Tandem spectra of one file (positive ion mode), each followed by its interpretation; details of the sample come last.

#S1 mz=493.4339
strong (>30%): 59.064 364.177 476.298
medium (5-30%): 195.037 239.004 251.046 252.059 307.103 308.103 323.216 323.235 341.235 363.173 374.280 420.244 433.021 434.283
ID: Ion formula probably C30H57N2O3+. This ion alone may not settle the call. tR 4.1 min.

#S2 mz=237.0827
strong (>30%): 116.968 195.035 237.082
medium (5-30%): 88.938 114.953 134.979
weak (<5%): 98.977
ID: Likely calcium adduct ion: CaC8H21O3S+. tR 4.1 min.

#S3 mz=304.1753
strong (>30%): 113.060 [C6H9O2+ from *CCOC(=O)C(=C)C]
medium (5-30%): 69.036 287.148 [C14H23O6+ (loss of NH3)] 304.178 [precursor]
ID: Likely C=C(C)C(=O)OCCOCCOCCOC(=O)C(=C)C (C14H22O6, [M+NH4]+). Likely class: Carboxylic acids and derivatives. tR 4.1 min.
Candidates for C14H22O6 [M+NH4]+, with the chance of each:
- C=C(C)C(=O)OCCOCCOCCOC(=O)C(=C)C, p=0.79
- other, p=0.21

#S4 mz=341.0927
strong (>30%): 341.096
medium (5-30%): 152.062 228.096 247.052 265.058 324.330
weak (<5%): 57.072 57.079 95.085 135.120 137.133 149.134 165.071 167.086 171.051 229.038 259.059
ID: Ion C19H18O4P+, likely [M+H]+ of C19H17O4P; structure open. tR 4.1 min.

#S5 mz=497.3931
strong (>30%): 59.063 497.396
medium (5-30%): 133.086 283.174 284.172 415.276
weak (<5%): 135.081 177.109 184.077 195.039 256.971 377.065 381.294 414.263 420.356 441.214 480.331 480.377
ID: Composition C28H53N2O5+; not identified further. This ion alone may not settle the call. tR 4.1 min.

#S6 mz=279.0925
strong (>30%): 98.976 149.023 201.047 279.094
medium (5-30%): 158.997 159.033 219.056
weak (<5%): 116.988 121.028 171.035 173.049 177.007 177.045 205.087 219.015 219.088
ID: Triphenylphosphine oxide, O=P(c1ccccc1)(c1ccccc1)c1ccccc1 or a close isomer (C18H15OP, [M+H]+). tR 4.2 min.

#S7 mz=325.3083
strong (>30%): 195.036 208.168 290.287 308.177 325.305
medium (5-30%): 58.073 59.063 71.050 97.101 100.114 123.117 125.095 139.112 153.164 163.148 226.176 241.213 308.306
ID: Composition C21H41O2+; not identified further. A better scan would help confirm this. tR 4.2 min.

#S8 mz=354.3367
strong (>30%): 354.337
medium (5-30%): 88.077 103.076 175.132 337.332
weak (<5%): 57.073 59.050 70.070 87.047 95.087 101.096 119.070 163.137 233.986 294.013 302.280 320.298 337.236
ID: Ion formula probably C22H44NO2+. A better scan would help confirm this. tR 4.2 min.

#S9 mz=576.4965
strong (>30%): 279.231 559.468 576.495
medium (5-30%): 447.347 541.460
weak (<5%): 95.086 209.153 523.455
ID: Tentative formulas, best first: C34H67NNaO4+, score 0.11. tR 4.2 min.

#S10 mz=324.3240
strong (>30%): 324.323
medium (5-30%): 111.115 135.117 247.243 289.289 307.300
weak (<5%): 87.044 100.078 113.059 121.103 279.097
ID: Mass differences fit NH3 to 307.300, H2O + NH3 to 289.289. Fragments with one fitting formula: 87.044 C4H7O2+. tR 4.2 min.

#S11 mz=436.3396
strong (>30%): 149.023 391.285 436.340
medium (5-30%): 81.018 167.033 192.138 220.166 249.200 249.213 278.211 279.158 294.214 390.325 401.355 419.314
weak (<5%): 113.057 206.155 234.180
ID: Mass differences fit NH3 to 419.314, C2H7N to 391.285. tR 4.2 min.

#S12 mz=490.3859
strong (>30%): 100.112 [C6H14N+] 490.387 [precursor]
medium (5-30%): 279.171 391.272 432.386 [C28H50NO2+ (loss of C2H2O2)]
weak (<5%): 83.082 473.313
ID: Ion formula probably C30H52NO4+. Likely class: Steroids and steroid derivatives. tR 4.2 min.

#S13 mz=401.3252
strong (>30%): 289.073 341.305 [C21H41O3+ (loss of C2H4O2)] 383.316 [C23H43O4+ (loss of H2O)]
medium (5-30%): 59.061
weak (<5%): 360.321 384.266
ID: Ion formula probably C23H45O5+. tR 4.2 min.

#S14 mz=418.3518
strong (>30%): 341.305 [C21H41O3+ (loss of C2H7NO2)] 383.316 [C23H43O4+ (loss of H2O + NH3)]
medium (5-30%): 117.055 [C5H9O3+] 401.327 [C23H45O5+ (loss of NH3)] 418.354 [precursor]
ID: Ion C23H48NO5+, likely [M+NH4]+ of C23H44O5; structure open. Likely class: Glycerolipids. tR 4.3 min.

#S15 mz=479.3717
strong (>30%): 419.353 [C27H47O3+ (loss of C2H4O2)] 479.372 [precursor]
medium (5-30%): 151.075 [C9H11O2+] 153.055 [C8H9O3+] 165.090 177.091 [C11H13O2+] 279.194 293.212 [C18H29O3+] 307.228 [C19H31O3+] 321.240 391.322 [C25H43O3+ (loss of C4H8O2)] 461.359
weak (<5%): 71.087 [C5H11+] 125.060 [C7H9O2+] 237.147 251.166 [C15H23O3+] 335.253 349.272 [C22H37O3+]
ID: Ion C29H51O5+, likely [M+H]+ of C29H50O5; structure open. tR 4.3 min.

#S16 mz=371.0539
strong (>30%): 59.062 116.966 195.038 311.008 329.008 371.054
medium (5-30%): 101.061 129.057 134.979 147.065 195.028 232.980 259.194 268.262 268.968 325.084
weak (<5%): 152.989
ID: Ion formula probably C22H11O6+. May be an in-source fragment. tR 4.3 min.

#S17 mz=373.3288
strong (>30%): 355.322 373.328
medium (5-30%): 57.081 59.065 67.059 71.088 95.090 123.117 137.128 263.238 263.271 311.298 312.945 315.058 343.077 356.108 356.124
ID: Mass differences fit H2O to 355.322. Fragments with one fitting formula: 123.117 C9H15+. Tentative formulas, best first: C22H45O4+, score 0.48. tR 4.3 min.

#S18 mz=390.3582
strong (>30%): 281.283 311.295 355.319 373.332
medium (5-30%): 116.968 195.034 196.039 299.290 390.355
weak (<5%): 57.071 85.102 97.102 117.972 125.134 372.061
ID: Composition C22H48NO4+; not identified further. A better scan would help confirm this. tR 4.3 min.

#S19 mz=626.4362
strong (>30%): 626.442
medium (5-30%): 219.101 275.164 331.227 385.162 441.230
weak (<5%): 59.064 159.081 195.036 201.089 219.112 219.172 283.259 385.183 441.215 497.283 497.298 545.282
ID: Ion formula probably C38H60NO6+. A better scan would help confirm this. tR 4.4 min.

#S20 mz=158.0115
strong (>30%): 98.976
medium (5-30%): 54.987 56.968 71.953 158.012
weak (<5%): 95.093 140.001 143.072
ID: Reads as inorganic or metal-containing ion. tR 4.4 min.

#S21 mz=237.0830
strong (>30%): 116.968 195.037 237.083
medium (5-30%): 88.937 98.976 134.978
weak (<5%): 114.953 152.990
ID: Likely calcium adduct ion: CaC8H21O3S+. tR 4.5 min.

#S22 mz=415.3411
strong (>30%): 341.304 [C21H41O3+ (loss of C3H6O2)]
medium (5-30%): 397.333 [C24H45O4+ (loss of H2O)] 415.341 [precursor]
weak (<5%): 267.265 295.189
ID: Ion C24H47O5+, likely [M+H]+ of C24H46O5; structure open. A better scan would help confirm this. tR 4.5 min.

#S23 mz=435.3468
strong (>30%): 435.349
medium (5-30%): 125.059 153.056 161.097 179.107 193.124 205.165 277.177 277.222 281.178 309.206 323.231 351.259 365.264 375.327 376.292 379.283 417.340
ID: Ion formula probably C27H47O4+. tR 4.6 min.

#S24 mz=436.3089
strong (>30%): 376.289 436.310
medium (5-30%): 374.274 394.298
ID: Mass differences fit C2H4O2 to 376.289. Tentative formulas, best first: C22H46NO5S+, score 0.09. tR 4.6 min.

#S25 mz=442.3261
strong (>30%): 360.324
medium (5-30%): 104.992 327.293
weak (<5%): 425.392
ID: Tentative formulas, best first: C23H44N3O5+, score 0.21. tR 4.6 min.

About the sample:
Organism or sample type: Homo sapiens
Method: positive mode QTOF
Material: fasted plasma
Clinical group: healthy control
Study: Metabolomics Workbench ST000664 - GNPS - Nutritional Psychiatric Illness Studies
